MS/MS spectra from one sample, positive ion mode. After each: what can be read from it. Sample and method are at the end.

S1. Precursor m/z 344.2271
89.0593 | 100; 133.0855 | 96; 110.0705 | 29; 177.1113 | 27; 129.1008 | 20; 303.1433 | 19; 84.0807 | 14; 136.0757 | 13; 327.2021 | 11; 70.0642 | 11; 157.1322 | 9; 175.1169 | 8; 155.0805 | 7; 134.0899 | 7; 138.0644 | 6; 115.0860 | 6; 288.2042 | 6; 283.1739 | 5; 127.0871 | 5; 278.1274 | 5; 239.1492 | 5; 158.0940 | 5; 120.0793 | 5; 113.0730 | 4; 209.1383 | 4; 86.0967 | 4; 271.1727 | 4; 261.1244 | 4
Likely heptaethylene glycol, OCCOCCOCCOCCOCCOCCOCCO (C14H30O8, [M+NH4]+). This scan alone may not settle the call. Elutes at 2.9 min.
Possible structures for C14H30O8 [M+NH4]+ (probability): heptaethylene glycol, OCCOCCOCCOCCOCCOCCOCCO (74%); not listed (26%)
Annotated peaks: 89.0593 C4H9O2+; 133.0855 C6H13O3+; 209.1383 C9H21O5+; 239.1492 C10H23O6+; 283.1739 C12H27O7+; 327.2021 C14H31O8+

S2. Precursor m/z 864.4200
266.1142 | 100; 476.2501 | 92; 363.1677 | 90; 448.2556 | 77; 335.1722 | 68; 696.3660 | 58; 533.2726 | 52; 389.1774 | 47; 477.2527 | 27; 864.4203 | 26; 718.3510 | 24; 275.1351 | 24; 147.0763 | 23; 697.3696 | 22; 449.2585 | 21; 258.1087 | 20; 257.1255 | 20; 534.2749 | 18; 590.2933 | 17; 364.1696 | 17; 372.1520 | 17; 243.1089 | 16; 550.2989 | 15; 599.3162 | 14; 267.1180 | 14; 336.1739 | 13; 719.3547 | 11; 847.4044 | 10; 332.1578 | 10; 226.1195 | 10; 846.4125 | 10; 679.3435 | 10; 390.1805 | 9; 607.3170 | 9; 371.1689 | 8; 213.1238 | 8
Ion formula probably C37H58N11O13+. Elutes at 3.1 min.
Possible structures for C37H57N11O13 [M+H]+ (probability): CCC(C)C(NC(=O)C1CCCN1C(=O)C1CCCN1C(=O)CNC(=O)C1CCC(=O)N1)C(=O)NCC(=O)NCC(=O)NC(CCC(N)=O)C(=O)NC(CCC(N)=O)C(=O)O (in silico) (7%); CC(C)CC(NC(=O)C1CCCN1C(=O)C1CCCN1C(=O)CNC(=O)C1CCC(=O)N1)C(=O)NCC(=O)NCC(=O)NC(CCC(N)=O)C(=O)NC(CCC(N)=O)C(=O)O (in silico) (3%); not listed (90%)
Annotated peaks: 147.0763 C5H11N2O3+; 213.1238 C10H17N2O3+; 226.1195 C10H16N3O3+; 275.1351 C10H19N4O5+; 846.4125 C37H56N11O12+; 864.4203 C37H58N11O13+ precursor

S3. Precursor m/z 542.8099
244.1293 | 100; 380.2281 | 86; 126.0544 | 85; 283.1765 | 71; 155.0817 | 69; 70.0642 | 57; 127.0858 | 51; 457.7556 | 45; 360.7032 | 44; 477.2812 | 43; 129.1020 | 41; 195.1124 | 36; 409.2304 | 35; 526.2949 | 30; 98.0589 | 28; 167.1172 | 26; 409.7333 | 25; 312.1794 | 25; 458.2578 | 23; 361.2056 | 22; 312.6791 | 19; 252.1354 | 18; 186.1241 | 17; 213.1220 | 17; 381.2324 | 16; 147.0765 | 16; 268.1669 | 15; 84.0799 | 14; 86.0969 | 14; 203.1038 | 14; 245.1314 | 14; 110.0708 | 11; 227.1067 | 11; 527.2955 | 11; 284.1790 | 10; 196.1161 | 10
Low-mass fragments fit 147.0765 C5H11N2O3+, 110.0708 C5H8N3+, 86.0969 C5H12N+. Elutes at 2.9 min.

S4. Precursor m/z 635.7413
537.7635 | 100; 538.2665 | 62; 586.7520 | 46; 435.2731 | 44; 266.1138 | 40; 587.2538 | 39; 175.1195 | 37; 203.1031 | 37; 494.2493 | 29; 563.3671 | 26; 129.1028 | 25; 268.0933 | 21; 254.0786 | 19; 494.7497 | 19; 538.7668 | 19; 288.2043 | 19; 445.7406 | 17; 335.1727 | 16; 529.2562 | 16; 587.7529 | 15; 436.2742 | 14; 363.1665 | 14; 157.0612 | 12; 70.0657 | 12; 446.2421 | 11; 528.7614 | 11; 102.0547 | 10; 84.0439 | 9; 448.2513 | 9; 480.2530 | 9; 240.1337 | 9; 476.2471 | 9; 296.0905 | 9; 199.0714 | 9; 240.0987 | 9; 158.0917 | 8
Neutral losses: H3PO4 to 537.7635. Low-mass fragments fit 102.0547 C4H8NO2+, 84.0439 C4H6NO+, 70.0657 C4H8N+. Elutes at 3.1 min.

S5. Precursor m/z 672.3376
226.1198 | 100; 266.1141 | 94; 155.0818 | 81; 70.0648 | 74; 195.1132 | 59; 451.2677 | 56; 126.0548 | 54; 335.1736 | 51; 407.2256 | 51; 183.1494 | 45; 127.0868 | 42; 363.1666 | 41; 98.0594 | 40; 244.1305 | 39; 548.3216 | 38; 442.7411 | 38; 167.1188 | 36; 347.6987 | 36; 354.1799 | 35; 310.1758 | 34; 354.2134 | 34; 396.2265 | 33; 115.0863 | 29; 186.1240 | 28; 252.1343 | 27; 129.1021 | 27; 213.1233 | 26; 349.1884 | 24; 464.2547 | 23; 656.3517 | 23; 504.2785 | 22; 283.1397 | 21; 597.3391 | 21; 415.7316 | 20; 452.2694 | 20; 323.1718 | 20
Low-mass fragments fit 167.1188 C9H15N2O+, 127.0868 C6H11N2O+, 115.0863 C5H11N2O+, 70.0648 C4H8N+. Possible markers: 70.0648 (proline immonium). Elutes at 3.0 min.

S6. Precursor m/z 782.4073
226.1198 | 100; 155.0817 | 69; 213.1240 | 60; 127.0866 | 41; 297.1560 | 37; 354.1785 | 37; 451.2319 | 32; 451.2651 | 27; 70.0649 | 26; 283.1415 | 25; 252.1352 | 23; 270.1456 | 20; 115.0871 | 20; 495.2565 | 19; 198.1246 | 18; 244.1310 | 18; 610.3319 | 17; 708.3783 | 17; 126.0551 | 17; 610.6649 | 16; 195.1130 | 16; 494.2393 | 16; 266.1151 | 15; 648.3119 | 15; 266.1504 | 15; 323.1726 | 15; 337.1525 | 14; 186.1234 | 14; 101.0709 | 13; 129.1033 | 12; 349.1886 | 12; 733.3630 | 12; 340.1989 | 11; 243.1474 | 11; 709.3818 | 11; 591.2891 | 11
Low-mass fragments fit 115.0871 C5H11N2O+, 101.0709 C4H9N2O+, 70.0649 C4H8N+. Possible markers: 70.0649 (proline immonium). Elutes at 3.0 min.

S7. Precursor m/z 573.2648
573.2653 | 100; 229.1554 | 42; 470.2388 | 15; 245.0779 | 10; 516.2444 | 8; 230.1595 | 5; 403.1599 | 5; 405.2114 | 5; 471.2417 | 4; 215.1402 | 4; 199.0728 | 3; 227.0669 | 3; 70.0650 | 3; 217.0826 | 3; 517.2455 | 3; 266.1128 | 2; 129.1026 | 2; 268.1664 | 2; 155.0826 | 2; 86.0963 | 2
Ion C25H38N6NaO8+, likely [M+Na]+ of C25H38N6O8; structure open. Likely class: Polypeptides. This scan alone may not settle the call. Elutes at 3.2 min.
Annotated peaks: 70.0650 C4H8N+; 86.0963 C5H12N+; 573.2653 C25H38N6NaO8+ precursor

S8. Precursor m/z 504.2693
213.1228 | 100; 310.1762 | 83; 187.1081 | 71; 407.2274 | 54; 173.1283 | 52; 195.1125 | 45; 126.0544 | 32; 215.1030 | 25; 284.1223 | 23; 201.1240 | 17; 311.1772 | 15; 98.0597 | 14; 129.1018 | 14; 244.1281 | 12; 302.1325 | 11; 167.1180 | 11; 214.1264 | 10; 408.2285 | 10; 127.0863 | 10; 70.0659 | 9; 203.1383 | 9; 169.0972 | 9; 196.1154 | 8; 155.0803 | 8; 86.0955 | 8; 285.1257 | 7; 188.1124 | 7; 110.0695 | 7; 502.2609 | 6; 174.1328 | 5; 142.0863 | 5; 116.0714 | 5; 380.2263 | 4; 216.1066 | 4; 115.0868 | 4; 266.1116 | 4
Ion C21H38N5O9+, likely [M+H]+ of C21H37N5O9; structure open. This scan alone may not settle the call. Elutes at 2.9 min.
Annotated peaks: 70.0659 C4H8N+; 98.0597 C5H8NO+; 115.0868 C5H11N2O+; 116.0714 C5H10NO2+; 126.0544 C6H8NO2+; 127.0863 C6H11N2O+; 142.0863 C7H12NO2+; 167.1180 C9H15N2O+; 169.0972 C8H13N2O2+; 173.1283 C8H17N2O2+; 187.1081 C8H15N2O3+; 195.1125 C10H15N2O2+; 201.1240 C9H17N2O3+; 213.1228 C10H17N2O3+; 215.1030 C9H15N2O4+; 310.1762 C15H24N3O4+

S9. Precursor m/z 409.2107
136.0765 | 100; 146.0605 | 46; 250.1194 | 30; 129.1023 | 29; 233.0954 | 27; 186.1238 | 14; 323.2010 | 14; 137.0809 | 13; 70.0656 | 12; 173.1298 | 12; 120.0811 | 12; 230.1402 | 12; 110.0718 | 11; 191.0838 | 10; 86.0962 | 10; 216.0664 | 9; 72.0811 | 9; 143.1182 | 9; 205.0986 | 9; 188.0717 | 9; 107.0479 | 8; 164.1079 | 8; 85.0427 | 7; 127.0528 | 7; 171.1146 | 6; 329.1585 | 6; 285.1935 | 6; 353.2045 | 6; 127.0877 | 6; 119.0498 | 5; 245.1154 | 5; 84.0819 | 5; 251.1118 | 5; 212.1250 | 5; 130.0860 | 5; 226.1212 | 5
Ion C19H29N4O6+, likely [M+H]+ of C19H28N4O6; structure open. This scan alone may not settle the call. Elutes at 2.9 min.
Annotated peaks: 70.0656 C4H8N+; 72.0811 C4H10N+; 86.0962 C5H12N+; 110.0718 C5H8N3+; 119.0498 C8H7O+; 120.0811 C8H10N+; 127.0877 C6H11N2O+; 130.0860 C6H12NO2+; 136.0765 C8H10NO+; 143.1182 C7H15N2O+; 146.0605 C9H8NO+; 164.1079 C10H14NO+; 186.1238 C8H16N3O2+; 188.0717 C11H10NO2+; 212.1250 C6H18N3O5+; 216.0664 C12H10NO3+; 230.1402 C11H20NO4+; 233.0954 C17H13O+; 250.1194 C12H16N3O3+; 285.1935 C13H25N4O3+

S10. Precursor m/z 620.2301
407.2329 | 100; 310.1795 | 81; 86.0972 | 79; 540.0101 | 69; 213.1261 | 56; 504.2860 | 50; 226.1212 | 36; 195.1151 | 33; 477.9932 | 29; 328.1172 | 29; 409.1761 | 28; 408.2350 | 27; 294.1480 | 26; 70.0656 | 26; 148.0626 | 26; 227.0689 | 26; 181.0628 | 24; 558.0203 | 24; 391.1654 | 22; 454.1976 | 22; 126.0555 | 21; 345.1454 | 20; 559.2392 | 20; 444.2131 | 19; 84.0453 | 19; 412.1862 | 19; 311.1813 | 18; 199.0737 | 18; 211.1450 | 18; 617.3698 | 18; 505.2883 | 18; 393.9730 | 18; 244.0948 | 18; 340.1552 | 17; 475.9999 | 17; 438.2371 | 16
Low-mass fragments fit 126.0555 C6H8NO2+, 86.0972 C5H12N+, 84.0453 C4H6NO+, 70.0656 C4H8N+. Possible markers: 86.0972 (leucine or isoleucine immonium), 84.0453 (glutamate or glutamine fragment), 70.0656 (proline immonium). Elutes at 3.0 min.

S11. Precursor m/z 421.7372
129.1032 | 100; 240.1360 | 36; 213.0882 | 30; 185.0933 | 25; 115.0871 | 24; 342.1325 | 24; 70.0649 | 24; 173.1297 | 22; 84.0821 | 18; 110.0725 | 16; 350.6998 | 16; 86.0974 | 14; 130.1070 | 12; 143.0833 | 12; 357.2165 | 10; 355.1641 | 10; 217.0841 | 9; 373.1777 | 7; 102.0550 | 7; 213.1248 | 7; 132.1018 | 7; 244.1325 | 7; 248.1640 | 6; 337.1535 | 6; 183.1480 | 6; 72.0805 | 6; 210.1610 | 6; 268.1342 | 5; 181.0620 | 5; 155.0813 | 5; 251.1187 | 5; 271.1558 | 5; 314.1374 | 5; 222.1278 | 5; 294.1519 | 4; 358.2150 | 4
Low-mass fragments fit 115.0871 C5H11N2O+, 102.0550 C4H8NO2+, 86.0974 C5H12N+, 72.0805 C4H10N+, 70.0649 C4H8N+. Possible markers: 70.0649 (proline immonium). Elutes at 2.9 min.

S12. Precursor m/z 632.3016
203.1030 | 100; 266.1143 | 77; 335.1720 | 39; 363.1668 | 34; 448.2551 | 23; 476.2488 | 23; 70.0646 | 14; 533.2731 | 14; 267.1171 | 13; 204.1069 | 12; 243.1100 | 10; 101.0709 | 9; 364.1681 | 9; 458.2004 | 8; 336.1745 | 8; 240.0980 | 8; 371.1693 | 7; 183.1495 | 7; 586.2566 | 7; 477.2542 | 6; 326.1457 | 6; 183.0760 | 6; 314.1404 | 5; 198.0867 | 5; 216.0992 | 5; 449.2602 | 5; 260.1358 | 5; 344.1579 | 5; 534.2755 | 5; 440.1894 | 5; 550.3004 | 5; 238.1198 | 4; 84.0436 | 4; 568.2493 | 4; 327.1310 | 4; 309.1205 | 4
Low-mass fragments fit 101.0709 C4H9N2O+, 70.0646 C4H8N+. Elutes at 3.1 min.

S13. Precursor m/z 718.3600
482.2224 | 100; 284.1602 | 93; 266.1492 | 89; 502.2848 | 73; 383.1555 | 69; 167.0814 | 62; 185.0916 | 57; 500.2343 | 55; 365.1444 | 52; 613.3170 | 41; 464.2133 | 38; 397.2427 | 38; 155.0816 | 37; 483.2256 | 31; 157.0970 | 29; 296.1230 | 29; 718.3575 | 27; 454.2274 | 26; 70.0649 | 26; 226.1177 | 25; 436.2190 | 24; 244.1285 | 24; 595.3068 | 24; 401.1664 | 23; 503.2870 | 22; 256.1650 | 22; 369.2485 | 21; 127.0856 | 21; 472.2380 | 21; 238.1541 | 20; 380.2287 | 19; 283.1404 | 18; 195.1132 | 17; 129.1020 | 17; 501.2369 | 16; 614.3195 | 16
Ion C30H52N7O13+, likely [M+H]+ of C30H51N7O13; structure open. Elutes at 2.9 min.
Annotated peaks: 70.0649 C4H8N+; 157.0970 C7H13N2O2+; 167.0814 C8H11N2O2+; 185.0916 C8H13N2O3+; 195.1132 C10H15N2O2+; 244.1285 C10H18N3O4+; 256.1650 C12H22N3O3+; 266.1492 C13H20N3O3+; 284.1602 C13H22N3O4+; 718.3575 C30H52N7O13+ precursor

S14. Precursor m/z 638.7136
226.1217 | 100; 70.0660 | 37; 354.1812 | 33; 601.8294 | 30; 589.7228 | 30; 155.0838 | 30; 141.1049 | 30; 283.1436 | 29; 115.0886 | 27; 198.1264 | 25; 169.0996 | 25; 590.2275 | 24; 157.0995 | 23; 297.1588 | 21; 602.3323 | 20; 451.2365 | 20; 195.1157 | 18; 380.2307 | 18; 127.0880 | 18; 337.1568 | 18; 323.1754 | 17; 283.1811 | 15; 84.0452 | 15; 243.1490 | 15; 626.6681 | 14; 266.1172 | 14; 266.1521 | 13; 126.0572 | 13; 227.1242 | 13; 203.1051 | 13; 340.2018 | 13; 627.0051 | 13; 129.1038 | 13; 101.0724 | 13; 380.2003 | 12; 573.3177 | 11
Low-mass fragments fit 84.0452 C4H6NO+, 70.0660 C4H8N+. Possible markers: 70.0660 (proline immonium). Elutes at 2.9 min.

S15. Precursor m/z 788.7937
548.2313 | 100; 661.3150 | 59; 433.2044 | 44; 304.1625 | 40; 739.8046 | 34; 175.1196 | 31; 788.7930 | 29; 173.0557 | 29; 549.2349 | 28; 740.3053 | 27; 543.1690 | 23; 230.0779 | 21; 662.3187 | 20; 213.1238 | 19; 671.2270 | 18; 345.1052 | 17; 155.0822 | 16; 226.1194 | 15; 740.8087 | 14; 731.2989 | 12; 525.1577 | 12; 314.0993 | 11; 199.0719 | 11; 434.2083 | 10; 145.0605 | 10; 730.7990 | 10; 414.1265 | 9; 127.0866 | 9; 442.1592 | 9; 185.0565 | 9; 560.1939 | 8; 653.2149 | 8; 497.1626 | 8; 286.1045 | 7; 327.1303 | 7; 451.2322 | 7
Low-mass fragments fit 173.0557 C6H9N2O4+, 145.0605 C5H9N2O3+. Elutes at 3.1 min.

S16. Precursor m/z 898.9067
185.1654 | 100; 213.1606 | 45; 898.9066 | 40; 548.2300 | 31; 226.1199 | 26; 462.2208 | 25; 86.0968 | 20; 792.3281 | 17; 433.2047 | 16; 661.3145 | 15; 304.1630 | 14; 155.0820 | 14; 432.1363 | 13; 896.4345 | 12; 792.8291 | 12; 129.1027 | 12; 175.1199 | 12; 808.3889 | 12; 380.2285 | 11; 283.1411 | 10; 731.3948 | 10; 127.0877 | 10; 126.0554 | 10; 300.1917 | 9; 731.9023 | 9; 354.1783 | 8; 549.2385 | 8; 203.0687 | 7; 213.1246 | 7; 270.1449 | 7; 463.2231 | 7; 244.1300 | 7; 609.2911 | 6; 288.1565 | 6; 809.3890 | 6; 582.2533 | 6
Low-mass fragments fit 127.0877 C6H11N2O+, 126.0554 C6H8NO2+, 86.0968 C5H12N+. Possible markers: 86.0968 (leucine or isoleucine immonium). Elutes at 3.2 min.

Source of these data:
Sample origin: Homo sapiens
Instrument: maXis
Study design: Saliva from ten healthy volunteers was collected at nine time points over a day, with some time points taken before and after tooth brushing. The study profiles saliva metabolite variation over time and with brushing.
Sample: time: time point 6; extract: methanol; material: saliva
Title: SEED - Saliva Metabolomics
Tags: SEED, Saliva
Repository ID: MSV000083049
